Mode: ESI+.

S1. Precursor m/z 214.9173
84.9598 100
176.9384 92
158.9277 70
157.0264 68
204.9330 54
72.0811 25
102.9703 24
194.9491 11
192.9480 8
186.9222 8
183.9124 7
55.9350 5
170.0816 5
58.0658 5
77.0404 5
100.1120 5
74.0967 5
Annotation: Reads as inorganic or metal-containing ion. (p = 0.80). tR 6 s.

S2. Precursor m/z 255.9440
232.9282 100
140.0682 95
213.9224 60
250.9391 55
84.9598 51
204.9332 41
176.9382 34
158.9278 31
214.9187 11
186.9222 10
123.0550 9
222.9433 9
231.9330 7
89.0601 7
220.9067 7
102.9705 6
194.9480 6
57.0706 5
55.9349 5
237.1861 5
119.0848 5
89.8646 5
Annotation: Reads as inorganic or metal-containing ion. (p = 0.80). tR 7 s.

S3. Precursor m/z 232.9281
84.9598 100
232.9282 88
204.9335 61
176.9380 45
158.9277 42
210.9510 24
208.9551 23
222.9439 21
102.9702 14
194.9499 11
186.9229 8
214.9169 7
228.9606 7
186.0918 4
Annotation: Reads as inorganic or metal-containing ion. (p = 0.80). tR 13 s.

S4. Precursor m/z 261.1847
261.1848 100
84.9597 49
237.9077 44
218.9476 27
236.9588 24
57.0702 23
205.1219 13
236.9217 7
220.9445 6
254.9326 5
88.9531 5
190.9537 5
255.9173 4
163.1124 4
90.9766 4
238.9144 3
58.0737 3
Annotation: Ion formula probably C17H25O2+. Much of the strong signal is not assigned to this ion. tR 13 s.

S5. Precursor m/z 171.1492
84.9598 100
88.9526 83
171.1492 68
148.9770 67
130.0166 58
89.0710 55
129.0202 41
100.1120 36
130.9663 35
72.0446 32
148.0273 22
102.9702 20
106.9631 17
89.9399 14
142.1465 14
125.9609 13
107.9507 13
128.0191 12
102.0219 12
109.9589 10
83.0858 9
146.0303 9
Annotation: Composition C9H19N2O+; not identified further. This scan alone may not settle the call. Much of the strong signal is not assigned to this ion. tR 13 s.

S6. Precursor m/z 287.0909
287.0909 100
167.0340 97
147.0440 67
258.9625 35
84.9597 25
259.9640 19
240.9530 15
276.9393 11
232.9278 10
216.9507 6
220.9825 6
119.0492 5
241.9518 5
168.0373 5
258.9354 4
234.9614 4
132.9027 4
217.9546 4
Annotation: Tentatively Sakuranetin, COc1cc(O)c2c(c1)OC(c1ccc(O)cc1)CC2=O (C16H14O5, [M+H]+). Likely class: Flavonoids. (p = 0.56). tR 14 s.
Structure candidates for C16H14O5 [M+H]+, most likely first: 0.56 Sakuranetin, COc1cc(O)c2c(c1)OC(c1ccc(O)cc1)CC2=O; 0.05 COc1cc(O)cc2c1C(=O)CC(c1ccc(O)cc1)O2; 0.05 Poriol, Cc1c(O)cc2c(c1O)C(=O)CC(c1ccc(O)cc1)O2; 0.03 Helichrysetin, COc1cc(O)cc(O)c1C(=O)C=Cc1ccc(O)cc1; 0.31 something else
Fragment ions: m/z 287.0909 C16H15O5+ (precursor); m/z 167.0340 C8H7O4+; m/z 147.0440 C9H7O2+; m/z 119.0492 C8H7O+

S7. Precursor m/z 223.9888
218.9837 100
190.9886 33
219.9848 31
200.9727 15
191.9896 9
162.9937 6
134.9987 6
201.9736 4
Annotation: Reads as metal adduct ion. (p = 0.58). tR 14 s.

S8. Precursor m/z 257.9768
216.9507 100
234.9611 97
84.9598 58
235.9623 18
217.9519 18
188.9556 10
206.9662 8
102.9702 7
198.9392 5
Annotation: Reads as inorganic or metal-containing ion. (p = 0.80). tR 14 s.

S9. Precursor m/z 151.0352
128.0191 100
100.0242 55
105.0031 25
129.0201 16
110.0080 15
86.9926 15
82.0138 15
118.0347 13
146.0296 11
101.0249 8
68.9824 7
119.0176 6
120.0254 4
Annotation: Reads as magnesium adduct ion (MgC5H7N2O2+). (p = 0.79). tR 15 s.

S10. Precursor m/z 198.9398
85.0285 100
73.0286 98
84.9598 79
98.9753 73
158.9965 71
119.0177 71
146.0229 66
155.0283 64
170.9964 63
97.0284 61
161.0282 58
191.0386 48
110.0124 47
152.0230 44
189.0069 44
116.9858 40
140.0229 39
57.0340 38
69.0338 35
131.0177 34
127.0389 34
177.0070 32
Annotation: Reads as inorganic or metal-containing ion. This scan alone may not settle the call. (p = 0.78). tR 15 s.

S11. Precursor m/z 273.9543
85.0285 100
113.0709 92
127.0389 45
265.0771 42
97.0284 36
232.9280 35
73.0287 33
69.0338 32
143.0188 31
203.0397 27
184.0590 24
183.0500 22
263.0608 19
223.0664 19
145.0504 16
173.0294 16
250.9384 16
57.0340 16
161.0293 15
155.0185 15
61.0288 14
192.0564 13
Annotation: Reads as inorganic or metal-containing ion. This scan alone may not settle the call. (p = 0.78). tR 15 s.

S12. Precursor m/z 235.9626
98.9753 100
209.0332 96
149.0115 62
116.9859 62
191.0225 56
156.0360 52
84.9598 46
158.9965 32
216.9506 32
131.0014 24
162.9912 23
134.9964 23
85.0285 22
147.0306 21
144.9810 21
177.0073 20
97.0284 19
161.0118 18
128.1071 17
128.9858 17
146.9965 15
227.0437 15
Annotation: Reads as inorganic or metal-containing ion. This scan alone may not settle the call. (p = 0.77). tR 15 s.

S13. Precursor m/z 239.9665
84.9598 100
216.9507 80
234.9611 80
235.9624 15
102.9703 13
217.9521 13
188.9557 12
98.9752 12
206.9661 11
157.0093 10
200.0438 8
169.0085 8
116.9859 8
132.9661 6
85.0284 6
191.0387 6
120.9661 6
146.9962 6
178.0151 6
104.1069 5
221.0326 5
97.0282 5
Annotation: Reads as inorganic or metal-containing ion. (p = 0.80). tR 15 s.

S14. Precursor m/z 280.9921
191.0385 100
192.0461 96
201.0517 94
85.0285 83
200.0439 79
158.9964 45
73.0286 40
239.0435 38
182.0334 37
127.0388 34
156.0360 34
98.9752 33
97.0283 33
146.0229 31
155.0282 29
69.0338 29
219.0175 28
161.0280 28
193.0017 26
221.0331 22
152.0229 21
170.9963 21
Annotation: Reads as inorganic or metal-containing ion. This scan alone may not settle the call. (p = 0.76). tR 16 s.

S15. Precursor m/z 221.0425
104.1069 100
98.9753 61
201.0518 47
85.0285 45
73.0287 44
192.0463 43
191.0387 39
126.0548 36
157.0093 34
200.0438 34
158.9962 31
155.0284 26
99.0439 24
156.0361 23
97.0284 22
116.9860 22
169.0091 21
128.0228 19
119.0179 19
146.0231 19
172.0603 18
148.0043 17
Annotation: Small ions: 97.0284 C5H5O2+, 85.0285 C4H5O2+, 73.0287 C3H5O2+. tR 16 s.

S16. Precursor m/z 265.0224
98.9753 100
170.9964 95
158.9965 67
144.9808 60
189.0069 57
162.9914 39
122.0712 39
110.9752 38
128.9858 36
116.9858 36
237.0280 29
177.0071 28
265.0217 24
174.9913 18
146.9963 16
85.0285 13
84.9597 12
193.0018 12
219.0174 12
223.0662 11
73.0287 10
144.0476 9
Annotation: Reads as calcium adduct ion (CaC7H13O8+). (p = 0.97). tR 16 s.

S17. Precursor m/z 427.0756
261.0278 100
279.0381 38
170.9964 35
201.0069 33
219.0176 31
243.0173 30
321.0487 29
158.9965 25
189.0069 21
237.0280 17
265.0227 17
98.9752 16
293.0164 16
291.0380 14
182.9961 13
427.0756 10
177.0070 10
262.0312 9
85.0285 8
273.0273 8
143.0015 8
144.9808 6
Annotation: Neutral losses: C6H10O5 to 265.0227. Small ions: 85.0285 C4H5O2+. tR 17 s.

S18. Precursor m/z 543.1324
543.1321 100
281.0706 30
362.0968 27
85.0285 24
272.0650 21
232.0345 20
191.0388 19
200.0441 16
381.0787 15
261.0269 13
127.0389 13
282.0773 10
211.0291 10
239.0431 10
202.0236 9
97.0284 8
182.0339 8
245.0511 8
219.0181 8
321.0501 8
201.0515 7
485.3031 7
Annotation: Likely formula C21H28O15 ([M+Na]+, ion C21H28NaO15+). This scan alone may not settle the call. (p = 0.86). tR 17 s.
Fragment ions: m/z 543.1321 C21H28NaO15+ (precursor); m/z 381.0787 C15H18NaO10+; m/z 362.0968 C16H19NaO8+•; m/z 272.0650 C13H13NaO5+•; m/z 245.0511 C6H13O10+; m/z 232.0345 C10H9NaO5+•; m/z 202.0236 C9H7NaO4+•; m/z 201.0515 C10H10NaO3+; m/z 200.0441 C10H9NaO3+•; m/z 182.0339 C10H7NaO2+•; m/z 127.0389 C6H7O3+; m/z 97.0284 C5H5O2+; m/z 85.0285 C4H5O2+

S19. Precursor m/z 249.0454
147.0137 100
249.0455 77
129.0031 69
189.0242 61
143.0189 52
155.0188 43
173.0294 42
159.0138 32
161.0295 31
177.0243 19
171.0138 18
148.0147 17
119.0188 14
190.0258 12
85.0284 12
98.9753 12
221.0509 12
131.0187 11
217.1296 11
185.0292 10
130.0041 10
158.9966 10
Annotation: Neutral losses: CO to 221.0509, C2H4O2 to 189.0242, CH2O2 + H2O to 185.0292. tR 17 s.

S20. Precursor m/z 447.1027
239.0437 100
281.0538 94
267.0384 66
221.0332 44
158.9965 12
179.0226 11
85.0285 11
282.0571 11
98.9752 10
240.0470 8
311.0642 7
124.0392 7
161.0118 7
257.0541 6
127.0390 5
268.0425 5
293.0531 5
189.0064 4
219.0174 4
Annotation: Neutral losses: C6H12O6 to 267.0384. Small ions: 127.0390 C6H7O3+, 85.0285 C4H5O2+. tR 17 s.

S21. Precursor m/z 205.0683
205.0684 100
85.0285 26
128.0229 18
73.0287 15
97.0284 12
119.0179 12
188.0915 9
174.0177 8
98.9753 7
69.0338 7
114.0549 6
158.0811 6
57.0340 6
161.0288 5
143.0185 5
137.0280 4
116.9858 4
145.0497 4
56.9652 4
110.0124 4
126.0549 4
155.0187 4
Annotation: Ion formula probably C6H14NaO6+. This scan alone may not settle the call. tR 18 s.

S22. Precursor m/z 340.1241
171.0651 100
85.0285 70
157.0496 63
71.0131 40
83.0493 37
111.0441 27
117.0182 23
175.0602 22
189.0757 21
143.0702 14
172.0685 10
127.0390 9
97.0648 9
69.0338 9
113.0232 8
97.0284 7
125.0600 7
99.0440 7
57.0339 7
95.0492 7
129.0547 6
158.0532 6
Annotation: Likely formula C12H18O10 ([M+NH4]+, ion C12H22NO10+). (p = 0.76). tR 21 s.
Structure candidates for C12H18O10 [M+NH4]+, most likely first: 0.17 Lepidimoic acid, CC1OC(O)C(OC2OC(C(=O)O)=CC(O)C2O)C(O)C1O; 0.03 CC(O)C(O)C(O)C(C=O)OC1OC(C(=O)O)=CC(O)C1O; 0.80 something else
Fragment ions: m/z 189.0757 C8H13O5+; m/z 175.0602 C7H11O5+; m/z 171.0651 C8H11O4+; m/z 157.0496 C7H9O4+; m/z 143.0702 C7H11O3+; m/z 129.0547 C6H9O3+; m/z 127.0390 C6H7O3+; m/z 125.0600 C7H9O2+; m/z 117.0182 C4H5O4+; m/z 113.0232 C5H5O3+; m/z 111.0441 C6H7O2+; m/z 99.0440 C5H7O2+; m/z 97.0648 C6H9O+; m/z 97.0284 C5H5O2+; m/z 95.0492 C6H7O+; m/z 85.0285 C4H5O2+; m/z 83.0493 C5H7O+; m/z 71.0131 C3H3O2+; m/z 69.0338 C4H5O+; m/z 57.0339 C3H5O+

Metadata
Organism or sample type: Mus musculus
MS platform: Q Exactive
Preparation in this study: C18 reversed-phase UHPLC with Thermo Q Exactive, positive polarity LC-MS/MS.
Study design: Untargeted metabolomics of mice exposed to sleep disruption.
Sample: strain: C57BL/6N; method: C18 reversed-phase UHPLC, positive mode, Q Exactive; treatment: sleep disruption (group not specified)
Data set: ONR MouseStudy
MassIVE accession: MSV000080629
